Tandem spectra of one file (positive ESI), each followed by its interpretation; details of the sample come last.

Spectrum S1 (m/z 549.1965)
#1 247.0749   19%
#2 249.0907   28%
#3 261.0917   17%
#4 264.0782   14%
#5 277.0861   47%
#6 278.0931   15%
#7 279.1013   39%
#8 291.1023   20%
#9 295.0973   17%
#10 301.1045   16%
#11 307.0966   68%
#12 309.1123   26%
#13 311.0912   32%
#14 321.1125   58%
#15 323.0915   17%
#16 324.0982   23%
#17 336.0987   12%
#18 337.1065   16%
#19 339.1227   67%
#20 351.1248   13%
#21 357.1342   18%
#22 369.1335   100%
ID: Composition C27H33O12+; not identified further. Observed at 533 s.

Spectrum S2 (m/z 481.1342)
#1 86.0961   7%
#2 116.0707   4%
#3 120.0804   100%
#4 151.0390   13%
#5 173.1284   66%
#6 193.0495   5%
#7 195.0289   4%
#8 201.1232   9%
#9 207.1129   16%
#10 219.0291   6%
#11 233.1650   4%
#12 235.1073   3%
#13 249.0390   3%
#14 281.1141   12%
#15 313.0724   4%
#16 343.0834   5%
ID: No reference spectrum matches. Formula: undetermined. Small ions: 173.1284 C8H17N2O2+, 120.0804 C8H10N+, 86.0961 C5H12N+. Possible markers: 120.0804 (phenylalanine immonium). Observed at 534 s.

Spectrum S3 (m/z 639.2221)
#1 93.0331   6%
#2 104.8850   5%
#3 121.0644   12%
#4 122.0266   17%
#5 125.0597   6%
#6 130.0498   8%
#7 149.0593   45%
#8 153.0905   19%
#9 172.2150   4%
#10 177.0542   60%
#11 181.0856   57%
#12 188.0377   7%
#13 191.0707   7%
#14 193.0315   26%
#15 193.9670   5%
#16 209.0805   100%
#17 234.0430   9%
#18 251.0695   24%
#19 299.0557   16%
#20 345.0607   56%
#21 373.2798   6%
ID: Ion formula probably C29H39N2O12S+. (p = 0.51). Observed at 534 s.

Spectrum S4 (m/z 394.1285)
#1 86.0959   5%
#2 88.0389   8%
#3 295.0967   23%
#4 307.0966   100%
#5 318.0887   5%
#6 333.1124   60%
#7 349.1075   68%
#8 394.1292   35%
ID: Ion formula probably C22H20NO6+. Observed at 535 s.

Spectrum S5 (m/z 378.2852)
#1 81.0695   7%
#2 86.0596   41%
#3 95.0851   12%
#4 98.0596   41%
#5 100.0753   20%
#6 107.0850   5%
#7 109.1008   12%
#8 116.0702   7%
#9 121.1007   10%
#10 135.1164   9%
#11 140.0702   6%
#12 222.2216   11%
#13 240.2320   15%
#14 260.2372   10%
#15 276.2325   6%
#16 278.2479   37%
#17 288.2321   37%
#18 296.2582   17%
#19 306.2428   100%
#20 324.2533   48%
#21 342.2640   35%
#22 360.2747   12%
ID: C19H40NO6+; most likely C19H39NO6 as [M+H]+. No structure assigned. (p = 0.97). Observed at 535 s.
Chance of each structure for C19H39NO6 [M+H]+: OCCCCC(O)CCCCCCCCC(O)C1NC(CO)C(O)C1O (in silico) (0.06); OCCCC(O)CCCCCCCCCC(O)C1NC(CO)C(O)C1O (in silico) (0.04); other (0.90)

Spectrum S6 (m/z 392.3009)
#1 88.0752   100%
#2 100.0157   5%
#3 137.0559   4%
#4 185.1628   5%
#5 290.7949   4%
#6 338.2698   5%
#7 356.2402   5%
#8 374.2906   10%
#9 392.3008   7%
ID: C20H42NO6+; most likely C20H41NO6 as [M+H]+. No structure assigned. (p = 0.87). Observed at 535 s.

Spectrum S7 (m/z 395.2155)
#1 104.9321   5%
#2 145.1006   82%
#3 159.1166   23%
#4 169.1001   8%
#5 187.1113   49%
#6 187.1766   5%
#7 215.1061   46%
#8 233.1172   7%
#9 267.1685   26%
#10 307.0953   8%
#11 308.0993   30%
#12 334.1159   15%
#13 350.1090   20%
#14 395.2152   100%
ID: C18H32N2NaO6+; most likely C18H32N2O6 as [M+Na]+. No structure assigned. This ion alone may not settle the call. (p = 0.88). Observed at 535 s.

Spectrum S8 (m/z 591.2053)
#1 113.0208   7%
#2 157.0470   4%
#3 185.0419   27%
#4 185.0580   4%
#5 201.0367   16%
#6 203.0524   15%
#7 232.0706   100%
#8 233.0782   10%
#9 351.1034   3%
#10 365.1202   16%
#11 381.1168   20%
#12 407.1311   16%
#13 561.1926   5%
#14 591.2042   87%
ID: C27H36NaO13+; most likely C27H36O13 as [M+Na]+. No structure assigned. (p = 0.95). Observed at 536 s.
Chance of each structure for C27H36O13 [M+Na]+: Guaiacylglycerol beta-sinapyl ether 7-O-glucoside, COc1cc(C(OC2OC(CO)C(O)C(O)C2O)C(CO)Oc2c(OC)cc(C=CCO)cc2OC)ccc1O (0.11); COc1cc(C(O)C(COC2OC(CO)C(O)C(O)C2O)Oc2c(OC)cc(C=CCO)cc2OC)ccc1O (0.07); Citrusin B, COc1cc(C(O)C(CO)Oc2c(OC)cc(C=CCO)cc2OC)ccc1OC1OC(CO)C(O)C(O)C1O (0.06); other (0.76)

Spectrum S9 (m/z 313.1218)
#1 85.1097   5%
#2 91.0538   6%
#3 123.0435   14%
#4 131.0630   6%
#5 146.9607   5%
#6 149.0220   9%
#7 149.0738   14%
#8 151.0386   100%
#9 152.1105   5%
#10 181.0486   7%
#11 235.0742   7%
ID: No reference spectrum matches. Candidate ion formulas, none certain: C14H21N2O4S+, score 0.85. Top candidate: [M+H]+ of C14H20N2O4S. Small ions: 123.0435 C7H7O2+, 91.0538 C7H7+. Observed at 536 s.

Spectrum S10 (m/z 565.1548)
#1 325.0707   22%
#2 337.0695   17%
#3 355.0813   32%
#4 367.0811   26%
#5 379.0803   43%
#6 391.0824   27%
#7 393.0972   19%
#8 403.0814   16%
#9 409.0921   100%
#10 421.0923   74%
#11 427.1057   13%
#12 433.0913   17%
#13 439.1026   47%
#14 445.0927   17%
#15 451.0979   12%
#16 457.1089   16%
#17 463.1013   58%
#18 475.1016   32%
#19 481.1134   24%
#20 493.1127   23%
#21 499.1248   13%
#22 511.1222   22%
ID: Composition C26H29O14+; not identified further. Observed at 537 s.

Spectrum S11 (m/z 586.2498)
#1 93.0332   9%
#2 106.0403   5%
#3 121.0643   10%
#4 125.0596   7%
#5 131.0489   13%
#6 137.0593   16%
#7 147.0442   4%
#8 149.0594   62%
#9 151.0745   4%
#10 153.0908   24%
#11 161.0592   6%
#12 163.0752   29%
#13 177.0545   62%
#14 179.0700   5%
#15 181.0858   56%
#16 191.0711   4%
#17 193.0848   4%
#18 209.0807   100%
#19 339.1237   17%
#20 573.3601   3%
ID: Peaks explained: 209.0807 C11H13O4+, 177.0545 C10H9O3+, 149.0594 C9H9O2+. Tentatively Citrusin B, COc1cc(C(O)C(CO)Oc2c(OC)cc(C=CCO)cc2OC)ccc1OC1OC(CO)C(O)C(O)C1O or a related isomer (C27H36O13, [M+NH4]+). (p = 0.52). Observed at 538 s.
Chance of each structure for C27H36O13 [M+NH4]+: Citrusin B, COc1cc(C(O)C(CO)Oc2c(OC)cc(C=CCO)cc2OC)ccc1OC1OC(CO)C(O)C(O)C1O (0.30); Guaiacylglycerol beta-sinapyl ether 7-O-glucoside, COc1cc(C(OC2OC(CO)C(O)C(O)C2O)C(CO)Oc2c(OC)cc(C=CCO)cc2OC)ccc1O (0.11); COc1cc(C(O)C(CO)Oc2c(OC)cc(C=CCOC3OC(CO)C(O)C(O)C3O)cc2OC)ccc1O (0.03); other (0.56)

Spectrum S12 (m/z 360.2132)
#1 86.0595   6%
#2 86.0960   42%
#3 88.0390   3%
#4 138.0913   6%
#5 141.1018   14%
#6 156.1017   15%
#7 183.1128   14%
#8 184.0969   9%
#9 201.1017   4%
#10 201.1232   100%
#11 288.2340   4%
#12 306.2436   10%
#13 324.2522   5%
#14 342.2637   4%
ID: Tentatively Asp-Leu-Ile, CCC(C)C(NC(=O)C(CC(C)C)NC(=O)C(N)CC(=O)O)C(=O)O or a related isomer (C16H29N3O6, [M+H]+). (p = 0.51). Observed at 540 s.
Chance of each structure for C16H29N3O6 [M+H]+: Asp-Ile-Ile, CCC(C)C(NC(=O)C(NC(=O)C(N)CC(=O)O)C(C)CC)C(=O)O (0.11); Asp-Leu-Ile, CCC(C)C(NC(=O)C(CC(C)C)NC(=O)C(N)CC(=O)O)C(=O)O (0.08); Asp-Leu-Leu, CC(C)CC(NC(=O)C(CC(C)C)NC(=O)C(N)CC(=O)O)C(=O)O (0.07); Asp-Ile-Leu, CCC(C)C(NC(=O)C(N)CC(=O)O)C(=O)NC(CC(C)C)C(=O)O (0.07); other (0.67)

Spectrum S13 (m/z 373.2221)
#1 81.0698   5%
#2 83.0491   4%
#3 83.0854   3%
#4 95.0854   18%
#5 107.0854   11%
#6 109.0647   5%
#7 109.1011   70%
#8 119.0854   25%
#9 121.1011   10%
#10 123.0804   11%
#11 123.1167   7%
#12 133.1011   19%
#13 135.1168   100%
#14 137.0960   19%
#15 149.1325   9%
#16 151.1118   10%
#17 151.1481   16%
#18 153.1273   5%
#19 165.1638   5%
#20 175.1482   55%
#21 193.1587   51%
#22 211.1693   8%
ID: Peaks explained: 193.1587 C13H21O+, 175.1482 C13H19+, 135.1168 C10H15+, 109.1011 C8H13+. C19H33O7+; most likely C19H32O7 as [M+H]+. No structure assigned. (p = 0.97). Observed at 542 s.
Chance of each structure for C19H32O7 [M+H]+: CC1=CC(=O)CC(C)(C)C1CCC(C)OC1OC(CO)C(O)C(O)C1O (0.12); other (0.88)

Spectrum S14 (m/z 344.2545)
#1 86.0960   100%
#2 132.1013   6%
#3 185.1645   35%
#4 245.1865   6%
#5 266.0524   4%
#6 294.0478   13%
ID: Fragments: 185.1645 C10H21N2O+, 132.1013 C6H14NO2+, 86.0960 C5H12N+. Tentatively Val-Leu-Ile, CCC(C)C(NC(=O)C(CC(C)C)NC(=O)C(N)C(C)C)C(=O)O or a related isomer (C17H33N3O4, [M+H]+). (p = 0.51). Observed at 544 s.

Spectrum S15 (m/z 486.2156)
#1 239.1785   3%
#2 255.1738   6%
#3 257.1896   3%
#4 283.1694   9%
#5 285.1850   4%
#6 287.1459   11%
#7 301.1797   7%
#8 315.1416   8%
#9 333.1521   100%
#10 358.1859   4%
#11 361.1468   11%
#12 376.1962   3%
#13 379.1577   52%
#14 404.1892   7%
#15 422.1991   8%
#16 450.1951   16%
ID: Assigned ions: 422.1991 C22H32NO5S+, 287.1459 C18H23OS+. Ion formula probably C23H36NO8S+. Observed at 544 s.

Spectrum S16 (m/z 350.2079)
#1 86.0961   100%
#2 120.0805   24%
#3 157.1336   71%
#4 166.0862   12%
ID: [M+H]+ of C18H27N3O4; probably Ile-Ala-Phe, CCC(C)C(N)C(=O)NC(C)C(=O)NC(Cc1ccccc1)C(=O)O or a near isomer. Likely class: Polypeptides. (p = 0.71). Observed at 545 s.
Chance of each structure for C18H27N3O4 [M+H]+: Ile-Ala-Phe, CCC(C)C(N)C(=O)NC(C)C(=O)NC(Cc1ccccc1)C(=O)O (0.71); Leu-Ala-Phe, CC(C)CC(N)C(=O)NC(C)C(=O)NC(Cc1ccccc1)C(=O)O (0.06); other (0.23)

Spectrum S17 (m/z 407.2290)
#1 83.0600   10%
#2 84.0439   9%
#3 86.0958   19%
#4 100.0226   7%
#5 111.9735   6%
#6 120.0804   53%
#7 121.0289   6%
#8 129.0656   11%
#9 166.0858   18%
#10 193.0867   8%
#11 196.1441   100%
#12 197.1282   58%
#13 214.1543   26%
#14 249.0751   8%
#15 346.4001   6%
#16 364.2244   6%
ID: Tentatively Gln-Leu-Phe, CC(C)CC(NC(=O)C(N)CCC(N)=O)C(=O)NC(Cc1ccccc1)C(=O)O or a related isomer (C20H30N4O5, [M+H]+). (p = 0.52). Observed at 545 s.
Chance of each structure for C20H30N4O5 [M+H]+: Gln-Leu-Phe, CC(C)CC(NC(=O)C(N)CCC(N)=O)C(=O)NC(Cc1ccccc1)C(=O)O (0.43); Gln-Ile-Phe, CCC(C)C(NC(=O)C(N)CCC(N)=O)C(=O)NC(Cc1ccccc1)C(=O)O (0.12); other (0.45)

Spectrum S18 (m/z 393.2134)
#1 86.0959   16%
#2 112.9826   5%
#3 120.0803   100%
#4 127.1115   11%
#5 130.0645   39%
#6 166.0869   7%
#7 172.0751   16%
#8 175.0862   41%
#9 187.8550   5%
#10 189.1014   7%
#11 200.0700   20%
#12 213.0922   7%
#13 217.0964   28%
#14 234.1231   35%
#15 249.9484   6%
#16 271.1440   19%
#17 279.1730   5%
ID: Peaks explained: 175.0862 C10H11N2O+, 120.0803 C8H10N+. Tentatively Asn-Phe-Leu, CC(C)CC(NC(=O)C(Cc1ccccc1)NC(=O)C(N)CC(N)=O)C(=O)O or a related isomer (C19H28N4O5, [M+H]+). Likely class: Polypeptides. (p = 0.52). Observed at 546 s.
Chance of each structure for C19H28N4O5 [M+H]+: Asn-Phe-Leu, CC(C)CC(NC(=O)C(Cc1ccccc1)NC(=O)C(N)CC(N)=O)C(=O)O (0.32); Asn-Phe-Ile, CCC(C)C(NC(=O)C(Cc1ccccc1)NC(=O)C(N)CC(N)=O)C(=O)O (0.09); other (0.59)

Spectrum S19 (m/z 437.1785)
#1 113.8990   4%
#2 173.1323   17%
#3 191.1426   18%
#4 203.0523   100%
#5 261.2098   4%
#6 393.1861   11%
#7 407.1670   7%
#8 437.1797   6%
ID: C20H30NaO9+; most likely C20H30O9 as [M+Na]+. No structure assigned. (p = 0.85). Observed at 546 s.

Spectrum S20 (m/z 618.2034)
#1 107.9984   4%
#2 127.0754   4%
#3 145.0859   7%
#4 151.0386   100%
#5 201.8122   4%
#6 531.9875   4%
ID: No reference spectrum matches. Candidate ion formulas, none certain: C34H33N3NaO5S+, score 0.08. Observed at 546 s.

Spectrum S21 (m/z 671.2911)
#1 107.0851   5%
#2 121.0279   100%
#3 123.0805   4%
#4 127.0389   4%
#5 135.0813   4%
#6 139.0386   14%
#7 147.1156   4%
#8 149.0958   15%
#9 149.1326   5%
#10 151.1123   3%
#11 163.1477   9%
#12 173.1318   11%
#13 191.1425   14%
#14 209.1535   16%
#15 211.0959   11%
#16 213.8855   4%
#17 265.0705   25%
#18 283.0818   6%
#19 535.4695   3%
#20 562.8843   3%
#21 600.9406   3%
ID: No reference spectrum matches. Formula: undetermined. Small ions: 173.1318 C13H17+, 163.1477 C12H19+, 149.0958 C10H13O+, 139.0386 C7H7O3+. Observed at 546 s.

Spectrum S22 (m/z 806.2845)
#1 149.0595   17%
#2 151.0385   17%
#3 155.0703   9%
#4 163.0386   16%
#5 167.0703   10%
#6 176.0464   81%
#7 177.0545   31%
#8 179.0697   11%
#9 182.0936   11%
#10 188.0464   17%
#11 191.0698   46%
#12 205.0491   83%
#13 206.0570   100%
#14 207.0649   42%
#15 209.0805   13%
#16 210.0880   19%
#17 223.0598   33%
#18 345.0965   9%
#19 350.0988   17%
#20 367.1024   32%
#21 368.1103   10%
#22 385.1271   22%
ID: Main product ions: 223.0598 C11H11O5+, 207.0649 C11H11O4+, 205.0491 C11H9O4+, 191.0698 C11H11O3+. Ion formula probably C38H48NO18+. (p = 0.81). Observed at 548 s.

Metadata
Mass spectrometer: Orbitrap Fusion
Sample: run type: pooled QC; method: HSS T3 reversed-phase LC, positive ESI, Orbitrap Fusion
Project: Sorghum Root Metabolomics
